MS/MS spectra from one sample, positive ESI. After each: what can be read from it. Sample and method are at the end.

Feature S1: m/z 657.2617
85.0288 6 C4H5O2+
86.0608 31 C4H8NO+
115.0388 7 C5H7O3+
133.0510 7 C6H5N4+
173.0923 66 C7H13N2O3+
174.0939 7
182.0770 7 C4H12N3O5+
183.0817 5
201.0878 74 C8H13N2O4+
215.0991 10 C4H15N4O6+
247.0845 6
265.0914 9 C10H17O8+
295.1288 100 C14H19N2O5+
296.1339 28
314.1361 8
408.1758 82 C19H26N3O7+
409.1823 20 C16H29N2O10+
495.2057 68 C19H33N3O12+•
496.2093 16
Call: Likely formula C28H40N4O14 ([M+H]+, ion C28H41N4O14+). tR 0.9 min.

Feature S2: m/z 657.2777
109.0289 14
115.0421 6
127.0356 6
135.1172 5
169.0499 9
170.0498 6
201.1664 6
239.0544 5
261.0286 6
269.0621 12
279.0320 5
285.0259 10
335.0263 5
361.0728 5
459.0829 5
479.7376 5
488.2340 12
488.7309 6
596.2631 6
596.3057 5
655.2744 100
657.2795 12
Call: Low-mass fragments fit 169.0499 C8H9O4+, 135.1172 C10H15+, 109.0289 C6H5O2+. tR 5.2 min.

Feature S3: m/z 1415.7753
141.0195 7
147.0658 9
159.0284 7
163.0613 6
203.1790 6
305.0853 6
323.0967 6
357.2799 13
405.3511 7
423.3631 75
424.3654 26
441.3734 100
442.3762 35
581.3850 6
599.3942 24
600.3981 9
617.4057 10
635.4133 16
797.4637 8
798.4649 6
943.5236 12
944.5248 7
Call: Low-mass fragments fit 163.0613 C7H7N4O+, 147.0658 C6H11O4+. tR 5.4 min.

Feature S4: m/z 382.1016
86.0964 16 C5H12N+
97.0281 11 C5H5O2+
98.9756 31
110.9754 13
116.0714 15 C5H10NO2+
137.0603 52 C8H9O2+
140.9839 13
145.0287 28 C9H5O2+
158.9962 53
177.0049 11
177.0547 100 C10H9O3+
178.0552 10
179.0717 23 C11H10NNa+•
235.0285 19
253.0386 14
261.0299 13
271.0523 11
277.0379 10
279.0384 10 C13H8N2NaO4+ (loss of C4H9NO2)
295.0519 21
316.0818 13 C16H14NO6+ (loss of CH3N2Na)
349.0596 14
Call: Tentative composition C17H17N3NaO6+. Another ion of the same compound would help confirm this. tR 3.1 min.

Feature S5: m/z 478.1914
84.0821 4
86.0964 5
115.0385 3
137.0596 79 C8H9O2+
138.0634 6
145.0283 7 C9H5O2+
147.1135 4
173.1289 15
177.0553 40 C10H9O3+
178.0588 6
179.0706 100 C10H11O3+
180.0733 15
185.0925 5
201.1221 3
213.0843 3
244.0956 3
277.0418 3
295.0495 3
309.0978 5
311.1107 11
317.1465 3
333.1896 3
Call: Tentative composition C20H32NO12+. tR 3.2 min.

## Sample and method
Sample origin: Acinonyx jubatus
Instrument: maXis
Preparation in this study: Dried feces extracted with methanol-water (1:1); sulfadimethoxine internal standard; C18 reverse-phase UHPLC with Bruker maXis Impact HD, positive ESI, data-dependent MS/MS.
Material: feces
Health: healthy
Time: DAY 21
Method: C18 positive ESI maXis
Dataset: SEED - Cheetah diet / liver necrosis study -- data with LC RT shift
Keywords: cheetah, liver, diet, food, fecal, retention time shift
